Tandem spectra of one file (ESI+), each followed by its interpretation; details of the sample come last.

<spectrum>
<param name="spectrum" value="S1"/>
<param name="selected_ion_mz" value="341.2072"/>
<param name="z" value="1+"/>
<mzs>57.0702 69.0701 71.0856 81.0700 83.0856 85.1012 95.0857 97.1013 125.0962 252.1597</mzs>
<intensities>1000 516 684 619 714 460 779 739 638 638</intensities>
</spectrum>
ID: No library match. Formula candidates: C17H29N2O5+ (96% of fragment height). If C17H29N2O5+: main product ions: 252.1597 C14H22NO3+, 125.0962 C8H13O+, 97.1013 C7H13+, 95.0857 C7H11+, 85.1012 C6H13+, 83.0856 C6H11+, 81.0700 C6H9+, 71.0856 C5H11+, 69.0701 C5H9+, 57.0702 C4H9+. tR 0.2 min.

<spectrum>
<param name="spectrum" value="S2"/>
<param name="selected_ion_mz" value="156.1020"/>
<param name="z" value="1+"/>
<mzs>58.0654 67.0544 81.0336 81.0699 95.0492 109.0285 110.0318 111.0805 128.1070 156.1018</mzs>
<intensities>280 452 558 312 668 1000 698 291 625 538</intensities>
<assignment>"" "C5H7+ loss of C3H7NO2" "C5H5O+ loss of C3H9NO" "C6H9+ loss of C2H5NO2" "C6H7O+ loss of C2H7NO" "" "" "C7H11O+ loss of CH3NO" "" "C8H14NO2+ precursor"</assignment>
</spectrum>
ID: The ion is C8H14NO2+. Estimated probability 1.00. tR 1.5 min.

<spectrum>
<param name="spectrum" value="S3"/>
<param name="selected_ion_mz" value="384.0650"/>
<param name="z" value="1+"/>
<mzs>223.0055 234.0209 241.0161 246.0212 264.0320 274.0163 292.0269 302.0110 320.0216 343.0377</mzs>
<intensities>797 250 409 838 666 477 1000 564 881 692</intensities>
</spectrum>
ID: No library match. No confident formula. tR 2.1 min.

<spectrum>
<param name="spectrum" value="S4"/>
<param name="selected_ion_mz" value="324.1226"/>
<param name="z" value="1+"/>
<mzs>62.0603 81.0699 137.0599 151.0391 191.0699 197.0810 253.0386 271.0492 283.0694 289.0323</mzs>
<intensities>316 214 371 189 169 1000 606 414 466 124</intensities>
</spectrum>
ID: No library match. No confident formula. By mass alone: 137.0599 C8H9O2+, 81.0699 C6H9+, 62.0603 C2H8NO+. tR 2.7 min.

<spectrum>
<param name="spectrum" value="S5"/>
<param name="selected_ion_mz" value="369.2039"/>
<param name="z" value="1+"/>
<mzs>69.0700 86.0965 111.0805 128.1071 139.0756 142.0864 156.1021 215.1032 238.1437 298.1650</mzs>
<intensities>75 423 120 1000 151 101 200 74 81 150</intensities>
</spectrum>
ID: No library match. No confident formula. By mass alone: 156.1021 C8H14NO2+, 142.0864 C7H12NO2+, 139.0756 C8H11O2+, 128.1071 C7H14NO+, 111.0805 C7H11O+, 86.0965 C5H12N+, 69.0700 C5H9+. Often a marker: 86.0965 (leucine or isoleucine immonium); isomers are possible. tR 3.1 min.

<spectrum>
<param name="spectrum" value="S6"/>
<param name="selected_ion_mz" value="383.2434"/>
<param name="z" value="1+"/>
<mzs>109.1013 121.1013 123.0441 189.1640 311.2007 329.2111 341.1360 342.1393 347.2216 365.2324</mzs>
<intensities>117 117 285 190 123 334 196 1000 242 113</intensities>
<assignment>"C8H13+" "C9H13+" "C7H7O2+" "C14H21+" "C21H27O2+ loss of H8O4" "C21H29O3+ loss of 3 H2O" "" "" "C21H31O4+ loss of 2 H2O" "C21H33O5+ loss of H2O"</assignment>
</spectrum>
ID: Likely formula C21H34O6 ([M+H]+, ion C21H35O6+). Class: Prenol lipids. Estimated probability 0.95. tR 3.6 min.

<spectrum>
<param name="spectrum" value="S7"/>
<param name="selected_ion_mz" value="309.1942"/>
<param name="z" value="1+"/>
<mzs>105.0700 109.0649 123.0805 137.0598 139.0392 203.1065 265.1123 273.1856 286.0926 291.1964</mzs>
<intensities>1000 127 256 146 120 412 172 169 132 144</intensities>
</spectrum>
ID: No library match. No confident formula. By mass alone: 123.0805 C8H11O+, 109.0649 C7H9O+, 105.0700 C8H9+. tR 4.3 min.

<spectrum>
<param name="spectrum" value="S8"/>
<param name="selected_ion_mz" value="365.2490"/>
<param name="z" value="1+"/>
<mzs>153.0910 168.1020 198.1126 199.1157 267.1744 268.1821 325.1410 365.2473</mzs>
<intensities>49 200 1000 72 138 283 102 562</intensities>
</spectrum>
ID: Ion formula probably C25H33O2+. This scan alone may not settle the call. tR 6.8 min.

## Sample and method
MS platform: Q Exactive
Run type: pooled QC
Method: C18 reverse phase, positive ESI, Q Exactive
Study: Chemical and Genetic Fungal Diversity
MassIVE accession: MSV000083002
